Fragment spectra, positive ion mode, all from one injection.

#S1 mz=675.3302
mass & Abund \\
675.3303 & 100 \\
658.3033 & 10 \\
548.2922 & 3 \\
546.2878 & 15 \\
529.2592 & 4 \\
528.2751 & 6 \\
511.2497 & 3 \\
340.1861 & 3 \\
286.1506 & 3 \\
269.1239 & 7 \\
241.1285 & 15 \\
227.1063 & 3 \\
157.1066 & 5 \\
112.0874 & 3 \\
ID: C27H47N8O12+; most likely C27H46N8O12 as [M+H]+. No structure assigned. It comes off at 86 s.
Chance of each structure for C27H46N8O12 [M+H]+: CC(C)CC(NC(=O)C(CCC(=O)O)NC(=O)C(N)CCCN=C(N)N)C(=O)NC(CCC(=O)O)C(=O)NC(CCC(=O)O)C(=O)O: 0.16; CCC(C)C(NC(=O)C(CCC(=O)O)NC(=O)C(N)CCCNC(=N)N)C(=O)NC(CCC(=O)O)C(=O)NC(CCC(=O)O)C(=O)O (in silico): 0.05; something else: 0.79
Annotated peaks: 112.0874: C5H10N3+; 227.1063: C15H15O2+; 546.2878: C22H40N7O9+; 658.3033: C27H44N7O12+; 675.3303: C27H47N8O12+ precursor

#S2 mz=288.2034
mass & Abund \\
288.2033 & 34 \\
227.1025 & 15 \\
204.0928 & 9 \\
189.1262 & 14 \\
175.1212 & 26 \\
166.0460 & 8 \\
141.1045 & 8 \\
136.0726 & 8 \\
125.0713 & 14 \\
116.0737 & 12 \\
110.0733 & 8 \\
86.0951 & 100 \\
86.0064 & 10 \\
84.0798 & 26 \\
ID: The ion is C12H26N5O3+. A better scan would help confirm this. It comes off at 84 s.

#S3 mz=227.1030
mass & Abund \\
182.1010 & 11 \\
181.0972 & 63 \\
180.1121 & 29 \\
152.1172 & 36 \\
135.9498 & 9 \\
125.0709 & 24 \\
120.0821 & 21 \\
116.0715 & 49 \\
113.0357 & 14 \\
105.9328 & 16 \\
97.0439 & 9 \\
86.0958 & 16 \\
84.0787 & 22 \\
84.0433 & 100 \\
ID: Tentative composition C10H15N2O4+. It comes off at 88 s.

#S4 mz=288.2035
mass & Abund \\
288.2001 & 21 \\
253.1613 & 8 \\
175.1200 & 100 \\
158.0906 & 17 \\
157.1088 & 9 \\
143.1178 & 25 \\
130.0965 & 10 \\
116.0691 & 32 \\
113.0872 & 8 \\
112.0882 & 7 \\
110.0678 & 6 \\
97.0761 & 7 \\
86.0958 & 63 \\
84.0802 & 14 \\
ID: Likely isoleucylarginine, CCC(C)C(N)C(=O)NC(CCCN=C(N)N)C(=O)O or a close isomer (C12H25N5O3, [M+H]+). Class: Carboxylic acids and derivatives. It comes off at 91 s.
Chance of each structure for C12H25N5O3 [M+H]+: LR dipeptide, CC(C)CC(N)C(=O)NC(CCCN=C(N)N)C(=O)O: 0.24; isoleucylarginine, CCC(C)C(N)C(=O)NC(CCCN=C(N)N)C(=O)O: 0.13; something else: 0.63
Annotated peaks: 84.0802: C5H10N+; 86.0958: C5H12N+; 97.0761: C5H9N2+; 130.0965: C5H12N3O+; 143.1178: C7H15N2O+; 157.1088: C6H13N4O+; 288.2001: C12H26N5O3+ precursor

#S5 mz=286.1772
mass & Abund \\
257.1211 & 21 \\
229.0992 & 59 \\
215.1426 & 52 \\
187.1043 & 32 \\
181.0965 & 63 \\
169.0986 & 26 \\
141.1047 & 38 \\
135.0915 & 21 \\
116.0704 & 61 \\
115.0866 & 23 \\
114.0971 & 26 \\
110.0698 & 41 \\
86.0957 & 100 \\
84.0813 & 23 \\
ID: The ion is C13H24N3O4+. A better scan would help confirm this. It comes off at 72 s.

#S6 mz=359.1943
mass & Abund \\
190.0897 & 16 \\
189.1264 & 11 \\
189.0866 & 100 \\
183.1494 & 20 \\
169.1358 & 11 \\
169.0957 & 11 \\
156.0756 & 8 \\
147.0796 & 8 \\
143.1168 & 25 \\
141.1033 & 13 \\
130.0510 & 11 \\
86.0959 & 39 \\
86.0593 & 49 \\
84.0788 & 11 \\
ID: Tentative composition C15H27N4O6+. A better scan would help confirm this. It comes off at 80 s.
Chance of each structure for C15H26N4O6 [M+H]+: CCC(C)C(NC(=O)CNC(=O)CNC(=O)C(C)NC(C)=O)C(=O)O (in silico): 0.07; COC(=O)C(C)NC(=O)C(C)NC(=O)C(C)NC(=O)C(C)NC(C)=O: 0.03; something else: 0.90
Annotated peaks: 86.0593: C4H8NO+; 86.0959: C5H12N+; 143.1168: C7H15N2O+; 147.0796: C10H11O+; 183.1494: C10H19N2O+; 189.0866: C7H13N2O4+; 189.1264: C13H17O+

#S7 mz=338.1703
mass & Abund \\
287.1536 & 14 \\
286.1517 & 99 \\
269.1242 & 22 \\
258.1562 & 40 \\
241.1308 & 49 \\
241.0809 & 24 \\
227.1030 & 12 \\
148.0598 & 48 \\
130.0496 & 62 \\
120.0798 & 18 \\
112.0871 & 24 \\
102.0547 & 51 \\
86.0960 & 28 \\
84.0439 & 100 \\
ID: Low-mass fragments fit 130.0496 C5H8NO3+, 102.0547 C4H8NO2+, 86.0960 C5H12N+, 84.0439 C4H6NO+. Often a marker: 86.0960 (leucine or isoleucine immonium), 84.0439 (glutamate or glutamine fragment); isomers are possible. Ranked ion formulas (unconfirmed): C16H24N3O5+ (81% of fragment height). It comes off at 86 s.

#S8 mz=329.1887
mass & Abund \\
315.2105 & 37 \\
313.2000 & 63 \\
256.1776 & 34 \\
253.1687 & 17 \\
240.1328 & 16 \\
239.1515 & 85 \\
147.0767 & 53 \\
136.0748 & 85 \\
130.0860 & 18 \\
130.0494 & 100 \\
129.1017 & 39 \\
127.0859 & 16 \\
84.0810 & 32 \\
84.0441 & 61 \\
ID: Low-mass fragments fit 130.0494 C5H8NO3+, 84.0810 C5H10N+, 84.0441 C4H6NO+. Often a marker: 84.0810 (lysine or pipecolate immonium), 84.0441 (glutamate or glutamine fragment); isomers are possible. Ranked ion formulas (unconfirmed): C16H29N2O3S+ (68% of fragment height). It comes off at 58 s.

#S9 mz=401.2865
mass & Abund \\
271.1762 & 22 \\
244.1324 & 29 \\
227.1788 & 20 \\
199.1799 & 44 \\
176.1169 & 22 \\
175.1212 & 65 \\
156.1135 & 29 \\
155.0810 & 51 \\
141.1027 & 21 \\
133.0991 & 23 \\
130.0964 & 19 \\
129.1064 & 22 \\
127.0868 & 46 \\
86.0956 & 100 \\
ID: Likely isoleucylleucylarginine, CCC(C)C(N)C(=O)NC(CC(C)C)C(=O)NC(CCCN=C(N)N)C(=O)O or a close isomer (C18H36N6O4, [M+H]+). Class: Polypeptides. It comes off at 89 s.
Chance of each structure for C18H36N6O4 [M+H]+: leucylleucylarginine, CC(C)CC(N)C(=O)NC(CC(C)C)C(=O)NC(CCCN=C(N)N)C(=O)O: 0.15; IIR, CCC(C)C(N)C(=O)NC(C(=O)NC(CCCN=C(N)N)C(=O)O)C(C)CC: 0.12; leucylisoleucylarginine, CCC(C)C(NC(=O)C(N)CC(C)C)C(=O)NC(CCCN=C(N)N)C(=O)O: 0.12; isoleucylleucylarginine, CCC(C)C(N)C(=O)NC(CC(C)C)C(=O)NC(CCCN=C(N)N)C(=O)O: 0.07; something else: 0.54
Annotated peaks: 86.0956: C5H12N+; 127.0868: C6H11N2O+; 141.1027: C7H13N2O+; 155.0810: C7H11N2O2+; 156.1135: C7H14N3O+; 199.1799: C11H23N2O+; 271.1762: C12H23N4O3+

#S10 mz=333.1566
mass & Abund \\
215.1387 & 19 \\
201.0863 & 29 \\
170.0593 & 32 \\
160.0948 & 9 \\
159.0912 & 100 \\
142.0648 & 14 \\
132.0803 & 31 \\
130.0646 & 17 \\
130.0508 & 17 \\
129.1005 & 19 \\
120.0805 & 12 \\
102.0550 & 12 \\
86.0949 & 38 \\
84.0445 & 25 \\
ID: Tentative composition C16H21N4O4+. A better scan would help confirm this. It comes off at 94 s.
Chance of each structure for C16H20N4O4 [M+H]+: tryptophylglutamine, NC(=O)CCC(NC(=O)C(N)Cc1c[nH]c2ccccc12)C(=O)O: 0.15; Glutaminyl-tryptophan, NC(=O)CCC(N)C(=O)NC(Cc1c[nH]c2ccccc12)C(=O)O: 0.06; something else: 0.79
Annotated peaks: 84.0445: C4H6NO+; 102.0550: C4H8NO2+; 120.0805: C8H10N+; 130.0646: C9H8N+; 132.0803: C9H10N+; 142.0648: C10H8N+; 159.0912: C10H11N2+; 170.0593: C11H8NO+; 201.0863: C8H13N2O4+

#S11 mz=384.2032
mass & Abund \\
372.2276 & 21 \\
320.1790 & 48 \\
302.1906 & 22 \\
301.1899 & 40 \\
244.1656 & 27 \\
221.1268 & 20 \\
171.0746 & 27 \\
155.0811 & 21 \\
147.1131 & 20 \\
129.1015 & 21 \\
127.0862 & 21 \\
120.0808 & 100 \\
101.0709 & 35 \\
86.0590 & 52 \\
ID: Low-mass fragments fit 120.0808 C8H10N+, 101.0709 C4H9N2O+. Often a marker: 120.0808 (phenylalanine immonium); isomers are possible. It comes off at 63 s.

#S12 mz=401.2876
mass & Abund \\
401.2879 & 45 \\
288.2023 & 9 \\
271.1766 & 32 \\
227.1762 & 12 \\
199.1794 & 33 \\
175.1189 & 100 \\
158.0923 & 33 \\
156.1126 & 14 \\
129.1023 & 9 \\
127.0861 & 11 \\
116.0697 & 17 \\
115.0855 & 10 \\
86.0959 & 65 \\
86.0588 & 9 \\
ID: Tentatively Ile-Arg-Leu, CCC(C)C(N)C(=O)NC(CCCN=C(N)N)C(=O)NC(CC(C)C)C(=O)O or a related isomer (C18H36N6O4, [M+H]+). Class: Polypeptides. It comes off at 93 s.
Annotated peaks: 86.0959: C5H12N+; 116.0697: C5H10NO2+; 127.0861: C6H11N2O+; 129.1023: C6H13N2O+; 156.1126: C7H14N3O+; 158.0923: C6H12N3O2+; 175.1189: C6H15N4O2+; 199.1794: C11H23N2O+; 227.1762: C12H23N2O2+; 271.1766: C12H23N4O3+; 288.2023: C12H26N5O3+; 401.2879: C18H37N6O4+ precursor

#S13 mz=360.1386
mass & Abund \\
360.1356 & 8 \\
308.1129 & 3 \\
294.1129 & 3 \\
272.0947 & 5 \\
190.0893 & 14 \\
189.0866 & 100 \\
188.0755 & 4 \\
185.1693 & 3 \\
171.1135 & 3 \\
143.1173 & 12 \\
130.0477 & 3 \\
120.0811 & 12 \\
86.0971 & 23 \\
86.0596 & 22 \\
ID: Low-mass fragments fit 120.0811 C8H10N+, 86.0971 C5H12N+, 86.0596 C4H8NO+. Often a marker: 86.0971 (leucine or isoleucine immonium); isomers are possible. It comes off at 95 s.

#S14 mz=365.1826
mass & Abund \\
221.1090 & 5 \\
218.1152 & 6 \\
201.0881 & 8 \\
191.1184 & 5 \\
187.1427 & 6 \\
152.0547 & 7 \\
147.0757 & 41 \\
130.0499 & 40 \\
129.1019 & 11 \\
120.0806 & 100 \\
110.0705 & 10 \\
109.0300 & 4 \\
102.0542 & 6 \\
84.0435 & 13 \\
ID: Likely Phe-Ala-Gln, CC(NC(=O)C(N)Cc1ccccc1)C(=O)NC(CCC(N)=O)C(=O)O or a close isomer (C17H24N4O5, [M+H]+). It comes off at 73 s.
Chance of each structure for C17H24N4O5 [M+H]+: Phe-Ala-Gln, CC(NC(=O)C(N)Cc1ccccc1)C(=O)NC(CCC(N)=O)C(=O)O: 0.70; Ala-Phe-Gln, CC(N)C(=O)NC(Cc1ccccc1)C(=O)NC(CCC(N)=O)C(=O)O: 0.06; something else: 0.24
Annotated peaks: 84.0435: C4H6NO+; 102.0542: C4H8NO2+; 110.0705: C5H8N3+; 120.0806: C8H10N+; 129.1019: C6H13N2O+; 130.0499: C5H8NO3+; 147.0757: C5H11N2O3+; 152.0547: C4H10NO5+; 191.1184: C11H15N2O+

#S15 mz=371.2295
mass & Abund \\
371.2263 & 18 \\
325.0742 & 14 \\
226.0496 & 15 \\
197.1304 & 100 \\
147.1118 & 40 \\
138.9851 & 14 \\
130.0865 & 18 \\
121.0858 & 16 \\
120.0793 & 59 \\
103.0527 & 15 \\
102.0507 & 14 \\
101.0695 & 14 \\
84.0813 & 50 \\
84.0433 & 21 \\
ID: The ion is C17H31N4O5+. A better scan would help confirm this. It comes off at 98 s.

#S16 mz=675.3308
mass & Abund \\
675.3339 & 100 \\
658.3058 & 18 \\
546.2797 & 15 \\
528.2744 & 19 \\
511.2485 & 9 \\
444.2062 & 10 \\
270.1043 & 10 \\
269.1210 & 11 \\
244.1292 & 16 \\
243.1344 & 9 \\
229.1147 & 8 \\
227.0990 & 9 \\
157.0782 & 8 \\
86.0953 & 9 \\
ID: C27H47N8O12+; most likely C27H46N8O12 as [M+H]+. No structure assigned. A better scan would help confirm this. It comes off at 81 s.
Chance of each structure for C27H46N8O12 [M+H]+: CC(C)CC(NC(=O)C(CCC(=O)O)NC(=O)C(N)CCCN=C(N)N)C(=O)NC(CCC(=O)O)C(=O)NC(CCC(=O)O)C(=O)O: 0.12; CCC(C)C(NC(=O)C(CCC(=O)O)NC(=O)C(N)CCCNC(=N)N)C(=O)NC(CCC(=O)O)C(=O)NC(CCC(=O)O)C(=O)O (in silico): 0.03; something else: 0.85
Annotated peaks: 269.1210: C6H17N6O6+; 270.1043: C6H16N5O7+; 658.3058: C27H44N7O12+; 675.3339: C27H47N8O12+ precursor

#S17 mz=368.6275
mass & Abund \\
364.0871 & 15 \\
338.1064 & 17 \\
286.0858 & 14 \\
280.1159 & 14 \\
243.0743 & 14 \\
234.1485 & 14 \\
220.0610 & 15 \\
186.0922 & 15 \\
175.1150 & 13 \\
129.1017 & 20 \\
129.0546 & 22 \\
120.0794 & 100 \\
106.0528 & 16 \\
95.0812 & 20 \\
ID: Low-mass fragments fit 129.0546 C6H9O3+. It comes off at 93 s.

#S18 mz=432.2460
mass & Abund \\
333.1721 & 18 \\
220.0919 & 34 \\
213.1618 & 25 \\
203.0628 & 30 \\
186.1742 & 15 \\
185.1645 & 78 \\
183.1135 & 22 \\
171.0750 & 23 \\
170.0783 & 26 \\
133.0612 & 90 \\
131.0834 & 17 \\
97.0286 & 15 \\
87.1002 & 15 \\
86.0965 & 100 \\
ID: Low-mass fragments fit 97.0286 C5H5O2+, 86.0965 C5H12N+. Often a marker: 86.0965 (leucine or isoleucine immonium); isomers are possible. It comes off at 64 s.

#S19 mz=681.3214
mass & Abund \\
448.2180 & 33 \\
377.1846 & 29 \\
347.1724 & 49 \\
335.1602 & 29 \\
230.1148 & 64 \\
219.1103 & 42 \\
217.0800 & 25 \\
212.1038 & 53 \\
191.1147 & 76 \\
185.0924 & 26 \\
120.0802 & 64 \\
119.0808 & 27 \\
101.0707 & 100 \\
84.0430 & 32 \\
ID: C29H45N8O11+; most likely C29H44N8O11 as [M+H]+. No structure assigned. Class: Polypeptides. A better scan would help confirm this. It comes off at 86 s.
Chance of each structure for C29H44N8O11 [M+H]+: CC(NC(=O)C(N)Cc1ccccc1)C(=O)NC(CCC(N)=O)C(=O)NC(C(=O)NC(CCC(N)=O)C(=O)NC(CO)C(=O)O)C(C)O (in silico): 0.15; something else: 0.85
Annotated peaks: 101.0707: C4H9N2O+; 119.0808: C4H11N2O2+; 120.0802: C8H10N+; 185.0924: C8H13N2O3+; 219.1103: C8H11N8+; 230.1148: C10H12N7+; 377.1846: C23H25N2O3+

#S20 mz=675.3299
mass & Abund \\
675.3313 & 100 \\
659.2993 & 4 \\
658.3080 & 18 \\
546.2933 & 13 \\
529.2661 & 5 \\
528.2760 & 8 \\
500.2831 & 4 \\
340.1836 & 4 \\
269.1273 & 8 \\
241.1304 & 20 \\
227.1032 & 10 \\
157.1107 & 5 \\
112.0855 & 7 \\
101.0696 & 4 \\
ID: C27H47N8O12+; most likely C27H46N8O12 as [M+H]+. No structure assigned. It comes off at 87 s.
Chance of each structure for C27H46N8O12 [M+H]+: CC(C)CC(NC(=O)C(CCC(=O)O)NC(=O)C(N)CCCN=C(N)N)C(=O)NC(CCC(=O)O)C(=O)NC(CCC(=O)O)C(=O)O: 0.16; CCC(C)C(NC(=O)C(CCC(=O)O)NC(=O)C(N)CCCNC(=N)N)C(=O)NC(CCC(=O)O)C(=O)NC(CCC(=O)O)C(=O)O (in silico): 0.05; something else: 0.79
Annotated peaks: 269.1273: C16H17N2O2+; 659.2993: C26H43N8O12+; 675.3313: C27H47N8O12+ precursor

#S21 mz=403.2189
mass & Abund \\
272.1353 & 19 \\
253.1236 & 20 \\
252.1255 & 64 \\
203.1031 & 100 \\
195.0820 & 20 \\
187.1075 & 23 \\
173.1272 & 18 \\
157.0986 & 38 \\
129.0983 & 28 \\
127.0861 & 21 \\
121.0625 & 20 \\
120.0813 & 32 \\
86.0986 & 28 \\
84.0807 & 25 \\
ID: Tentative composition C17H31N4O7+. A better scan would help confirm this. It comes off at 69 s.
Annotated peaks: 84.0807: C5H10N+; 120.0813: C8H10N+; 121.0625: C6H7N3+•; 127.0861: C6H11N2O+; 187.1075: C8H15N2O3+; 203.1031: C8H15N2O4+; 252.1255: C16H16N2O+•; 272.1353: C12H20N2O5+•

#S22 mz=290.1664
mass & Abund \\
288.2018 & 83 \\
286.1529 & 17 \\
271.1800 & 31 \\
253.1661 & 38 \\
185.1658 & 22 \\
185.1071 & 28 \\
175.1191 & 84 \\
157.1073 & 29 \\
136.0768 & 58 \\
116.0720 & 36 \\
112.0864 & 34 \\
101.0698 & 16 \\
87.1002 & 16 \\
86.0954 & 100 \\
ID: Low-mass fragments fit 112.0864 C5H10N3+. It comes off at 95 s.

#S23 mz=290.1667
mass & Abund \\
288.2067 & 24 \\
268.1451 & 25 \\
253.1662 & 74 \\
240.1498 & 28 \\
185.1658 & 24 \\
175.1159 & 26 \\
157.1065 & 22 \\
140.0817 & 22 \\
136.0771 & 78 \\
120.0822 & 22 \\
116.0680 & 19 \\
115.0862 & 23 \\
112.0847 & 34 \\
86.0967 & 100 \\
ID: Low-mass fragments fit 86.0967 C5H12N+. Often a marker: 86.0967 (leucine or isoleucine immonium); isomers are possible. It comes off at 97 s.

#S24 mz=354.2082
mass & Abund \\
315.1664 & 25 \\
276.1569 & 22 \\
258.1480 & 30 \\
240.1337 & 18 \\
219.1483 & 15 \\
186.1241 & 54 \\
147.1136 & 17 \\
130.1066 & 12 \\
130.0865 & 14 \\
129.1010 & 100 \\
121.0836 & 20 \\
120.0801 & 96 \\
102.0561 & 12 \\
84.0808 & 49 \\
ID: Low-mass fragments fit 130.0865 C6H12NO2+, 120.0801 C8H10N+, 84.0808 C5H10N+. Often a marker: 120.0801 (phenylalanine immonium), 84.0808 (lysine or pipecolate immonium); isomers are possible. It comes off at 61 s.

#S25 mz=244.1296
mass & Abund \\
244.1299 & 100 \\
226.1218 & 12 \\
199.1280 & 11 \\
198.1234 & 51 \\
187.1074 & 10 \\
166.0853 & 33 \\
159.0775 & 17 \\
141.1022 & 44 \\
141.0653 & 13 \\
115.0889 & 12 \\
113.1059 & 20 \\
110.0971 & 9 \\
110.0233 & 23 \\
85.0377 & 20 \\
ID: Tentative composition C10H18N3O4+. It comes off at 72 s.
Annotated peaks: 110.0233: C5H4NO2+; 110.0971: C7H12N+; 141.0653: C6H9N2O2+; 141.1022: C7H13N2O+; 166.0853: C9H12NO2+; 187.1074: C8H15N2O3+; 198.1234: C9H16N3O2+; 244.1299: C10H18N3O4+ precursor

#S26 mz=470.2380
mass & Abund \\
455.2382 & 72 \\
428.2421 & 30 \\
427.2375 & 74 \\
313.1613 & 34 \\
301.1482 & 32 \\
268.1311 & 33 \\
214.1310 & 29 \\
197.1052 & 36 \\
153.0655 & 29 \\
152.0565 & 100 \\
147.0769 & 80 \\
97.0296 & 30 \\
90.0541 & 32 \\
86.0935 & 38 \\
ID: Low-mass fragments fit 90.0541 C3H8NO2+. It comes off at 79 s.

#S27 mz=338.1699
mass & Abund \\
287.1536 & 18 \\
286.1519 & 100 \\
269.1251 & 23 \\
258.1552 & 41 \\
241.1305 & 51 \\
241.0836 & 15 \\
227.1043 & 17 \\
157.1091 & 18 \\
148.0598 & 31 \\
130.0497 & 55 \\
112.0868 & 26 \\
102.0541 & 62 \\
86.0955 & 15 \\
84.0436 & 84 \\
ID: Low-mass fragments fit 130.0497 C5H8NO3+, 112.0868 C5H10N3+, 102.0541 C4H8NO2+, 86.0955 C5H12N+, 84.0436 C4H6NO+. Often a marker: 86.0955 (leucine or isoleucine immonium), 84.0436 (glutamate or glutamine fragment); isomers are possible. It comes off at 85 s.

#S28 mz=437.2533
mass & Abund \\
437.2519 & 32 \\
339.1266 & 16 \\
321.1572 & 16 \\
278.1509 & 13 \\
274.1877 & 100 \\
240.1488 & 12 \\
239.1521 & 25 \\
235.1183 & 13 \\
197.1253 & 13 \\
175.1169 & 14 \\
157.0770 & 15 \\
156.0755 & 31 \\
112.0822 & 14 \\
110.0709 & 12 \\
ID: Low-mass fragments fit 110.0709 C5H8N3+. It comes off at 88 s.

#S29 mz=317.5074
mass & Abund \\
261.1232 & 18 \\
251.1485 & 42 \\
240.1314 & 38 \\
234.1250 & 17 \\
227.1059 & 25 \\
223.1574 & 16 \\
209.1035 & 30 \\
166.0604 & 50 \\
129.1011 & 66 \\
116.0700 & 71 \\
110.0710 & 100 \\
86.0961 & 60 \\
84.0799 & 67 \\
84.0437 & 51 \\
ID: Low-mass fragments fit 116.0700 C5H10NO2+, 110.0710 C5H8N3+, 86.0961 C5H12N+, 84.0799 C5H10N+, 84.0437 C4H6NO+. Often a marker: 110.0710 (histidine immonium), 86.0961 (leucine or isoleucine immonium), 84.0799 (lysine or pipecolate immonium); isomers are possible. It comes off at 62 s.

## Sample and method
Species: Flavonifractor plautii
MS platform: maXis
Time: 72 h anaerobic incubation
Medium: fecal culture medium with bile salts
Extract: methanol
Method: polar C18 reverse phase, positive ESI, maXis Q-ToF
Material: bacterial culture
Strain: Clostridium orbiscindens CC43_001K
Data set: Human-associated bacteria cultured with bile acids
